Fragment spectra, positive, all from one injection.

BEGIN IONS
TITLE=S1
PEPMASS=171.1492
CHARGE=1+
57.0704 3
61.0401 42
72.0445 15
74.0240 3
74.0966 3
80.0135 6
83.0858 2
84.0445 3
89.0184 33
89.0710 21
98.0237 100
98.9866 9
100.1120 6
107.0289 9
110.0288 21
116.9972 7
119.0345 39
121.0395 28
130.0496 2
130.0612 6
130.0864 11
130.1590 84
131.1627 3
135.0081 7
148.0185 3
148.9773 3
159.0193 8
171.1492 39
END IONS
Best ion formula, uncertain: C9H19N2O+. This spectrum alone may not be enough to confirm it. Some main peaks are unassigned, so the spectrum may be mixed. Elutes at 177 s.

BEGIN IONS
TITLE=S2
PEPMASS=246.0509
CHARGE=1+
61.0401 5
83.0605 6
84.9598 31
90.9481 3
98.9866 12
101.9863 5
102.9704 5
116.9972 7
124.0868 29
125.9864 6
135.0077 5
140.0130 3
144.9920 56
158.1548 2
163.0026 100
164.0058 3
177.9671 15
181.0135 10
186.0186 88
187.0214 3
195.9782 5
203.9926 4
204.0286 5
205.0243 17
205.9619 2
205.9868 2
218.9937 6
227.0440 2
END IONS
Not annotated. Elutes at 203 s.

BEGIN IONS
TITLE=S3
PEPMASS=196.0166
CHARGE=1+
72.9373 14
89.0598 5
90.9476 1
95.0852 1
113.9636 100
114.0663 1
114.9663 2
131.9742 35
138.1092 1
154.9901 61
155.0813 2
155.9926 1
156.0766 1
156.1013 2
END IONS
Reads as inorganic or metal-containing ion. Estimated probability 0.80. Elutes at 216 s.

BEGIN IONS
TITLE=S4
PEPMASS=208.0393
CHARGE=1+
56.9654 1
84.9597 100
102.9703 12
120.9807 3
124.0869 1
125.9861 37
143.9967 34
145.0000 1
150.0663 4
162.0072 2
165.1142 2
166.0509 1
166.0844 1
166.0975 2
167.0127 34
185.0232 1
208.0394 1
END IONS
Likely calcium adduct ion: CaC7H10N3O2+. Estimated probability 0.60. Elutes at 210 s.

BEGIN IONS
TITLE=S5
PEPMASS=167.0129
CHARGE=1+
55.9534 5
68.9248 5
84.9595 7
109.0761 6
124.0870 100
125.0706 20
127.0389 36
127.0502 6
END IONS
Not annotated. Elutes at 177 s.

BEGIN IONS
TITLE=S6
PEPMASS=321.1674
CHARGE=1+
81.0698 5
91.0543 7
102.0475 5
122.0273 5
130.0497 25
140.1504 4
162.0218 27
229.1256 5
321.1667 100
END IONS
Small ions: 130.0497 C5H8NO3+, 91.0543 C7H7+, 81.0698 C6H9+. Often a marker: 91.0543 (benzyl or tropylium); isomers are possible. Elutes at 173 s.

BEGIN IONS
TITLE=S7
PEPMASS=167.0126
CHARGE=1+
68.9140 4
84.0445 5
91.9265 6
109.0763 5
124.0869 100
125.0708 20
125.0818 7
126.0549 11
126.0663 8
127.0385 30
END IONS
Likely iron adduct ion: FeC5H12ONa+. A better scan would help confirm this. Estimated probability 0.90. Elutes at 187 s.

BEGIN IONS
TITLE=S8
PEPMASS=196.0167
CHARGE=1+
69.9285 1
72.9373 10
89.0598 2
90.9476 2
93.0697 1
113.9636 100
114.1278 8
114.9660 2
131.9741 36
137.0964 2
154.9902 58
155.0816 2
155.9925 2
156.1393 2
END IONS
Reads as inorganic or metal-containing ion. Estimated probability 0.80. Elutes at 194 s.

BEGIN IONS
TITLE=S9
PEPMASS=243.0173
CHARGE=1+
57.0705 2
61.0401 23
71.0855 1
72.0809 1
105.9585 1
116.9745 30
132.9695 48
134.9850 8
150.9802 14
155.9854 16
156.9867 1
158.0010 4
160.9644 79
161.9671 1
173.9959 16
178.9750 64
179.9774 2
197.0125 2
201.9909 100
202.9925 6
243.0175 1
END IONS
Reads as inorganic or metal-containing ion. Estimated probability 0.80. Elutes at 204 s.

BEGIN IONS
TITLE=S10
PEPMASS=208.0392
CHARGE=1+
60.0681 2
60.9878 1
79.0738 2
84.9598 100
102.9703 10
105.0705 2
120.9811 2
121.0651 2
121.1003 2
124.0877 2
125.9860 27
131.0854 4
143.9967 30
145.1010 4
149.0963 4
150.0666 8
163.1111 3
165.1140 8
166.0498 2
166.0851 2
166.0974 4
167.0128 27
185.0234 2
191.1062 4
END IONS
Likely calcium adduct ion: CaC7H10N3O2+. Estimated probability 0.60. Elutes at 189 s.

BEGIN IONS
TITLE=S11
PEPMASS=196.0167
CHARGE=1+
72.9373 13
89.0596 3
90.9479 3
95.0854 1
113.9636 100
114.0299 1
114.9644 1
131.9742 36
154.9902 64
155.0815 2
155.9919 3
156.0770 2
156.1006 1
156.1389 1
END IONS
Reads as inorganic or metal-containing ion. Estimated probability 0.80. Elutes at 204 s.

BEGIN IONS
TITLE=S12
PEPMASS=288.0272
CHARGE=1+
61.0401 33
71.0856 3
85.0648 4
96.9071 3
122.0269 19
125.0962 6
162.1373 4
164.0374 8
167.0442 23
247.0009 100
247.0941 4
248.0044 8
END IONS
Tentative formulas, best first: C9H10N3O6S+, score 0.08. Elutes at 169 s.

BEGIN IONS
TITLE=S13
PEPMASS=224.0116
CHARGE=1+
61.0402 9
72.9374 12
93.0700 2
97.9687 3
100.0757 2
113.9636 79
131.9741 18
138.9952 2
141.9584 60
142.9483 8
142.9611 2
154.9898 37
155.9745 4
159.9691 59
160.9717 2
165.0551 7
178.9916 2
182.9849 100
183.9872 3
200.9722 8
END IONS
Reads as inorganic or metal-containing ion. Estimated probability 0.80. Elutes at 225 s.

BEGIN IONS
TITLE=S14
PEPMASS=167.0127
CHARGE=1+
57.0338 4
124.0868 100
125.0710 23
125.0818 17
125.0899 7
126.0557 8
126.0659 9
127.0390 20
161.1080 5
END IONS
Likely iron adduct ion: FeC5H12ONa+. A better scan would help confirm this. Estimated probability 0.90. Elutes at 208 s.

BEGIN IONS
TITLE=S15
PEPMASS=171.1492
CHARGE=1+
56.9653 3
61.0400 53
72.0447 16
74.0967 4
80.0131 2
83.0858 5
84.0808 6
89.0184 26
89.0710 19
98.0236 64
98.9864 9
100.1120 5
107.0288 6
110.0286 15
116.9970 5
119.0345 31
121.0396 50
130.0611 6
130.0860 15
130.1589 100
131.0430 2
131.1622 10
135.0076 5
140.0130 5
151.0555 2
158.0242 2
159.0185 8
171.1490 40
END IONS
Best ion formula, uncertain: C9H19N2O+. This spectrum alone may not be enough to confirm it. Some main peaks are unassigned, so the spectrum may be mixed. Elutes at 223 s.

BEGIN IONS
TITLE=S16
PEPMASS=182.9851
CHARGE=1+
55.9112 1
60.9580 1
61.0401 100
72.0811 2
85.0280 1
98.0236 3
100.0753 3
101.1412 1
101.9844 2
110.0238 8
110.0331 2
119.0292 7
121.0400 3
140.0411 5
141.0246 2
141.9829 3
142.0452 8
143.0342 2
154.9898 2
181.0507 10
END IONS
Reads as inorganic or metal-containing ion. A better scan would help confirm this. Estimated probability 0.78. Elutes at 205 s.

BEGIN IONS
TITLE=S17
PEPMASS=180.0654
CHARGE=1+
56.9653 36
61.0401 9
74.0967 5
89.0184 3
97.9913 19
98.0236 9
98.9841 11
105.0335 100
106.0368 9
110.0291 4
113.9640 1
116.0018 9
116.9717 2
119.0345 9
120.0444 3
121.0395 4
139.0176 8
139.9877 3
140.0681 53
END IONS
The ion is C9H10NO3+. Some main peaks are unassigned, so the spectrum may be mixed. Elutes at 201 s.

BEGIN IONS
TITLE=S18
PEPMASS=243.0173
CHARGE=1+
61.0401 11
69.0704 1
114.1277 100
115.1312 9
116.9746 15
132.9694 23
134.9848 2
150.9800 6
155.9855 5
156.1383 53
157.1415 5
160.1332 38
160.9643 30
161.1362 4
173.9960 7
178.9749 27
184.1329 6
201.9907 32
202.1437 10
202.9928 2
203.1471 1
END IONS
Reads as inorganic or metal-containing ion. A better scan would help confirm this. Estimated probability 0.78. Elutes at 194 s.

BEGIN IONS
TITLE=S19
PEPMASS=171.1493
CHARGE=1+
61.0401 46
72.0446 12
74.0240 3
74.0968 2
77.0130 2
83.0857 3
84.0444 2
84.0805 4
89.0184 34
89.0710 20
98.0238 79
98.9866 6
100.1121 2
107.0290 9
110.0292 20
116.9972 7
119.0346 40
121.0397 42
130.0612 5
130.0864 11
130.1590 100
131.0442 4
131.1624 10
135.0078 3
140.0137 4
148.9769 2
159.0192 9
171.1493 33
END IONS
Best ion formula, uncertain: C9H19N2O+. This spectrum alone may not be enough to confirm it. Some main peaks are unassigned, so the spectrum may be mixed. Elutes at 203 s.

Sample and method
Sample origin: Rattus norvegicus
Instrument: Q Exactive
Preparation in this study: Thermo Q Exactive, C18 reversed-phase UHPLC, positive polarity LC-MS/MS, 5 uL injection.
Method: C18 RP-UHPLC, Q Exactive, positive mode
Material: urine
Keywords: Urine, Plasma, metabolomics
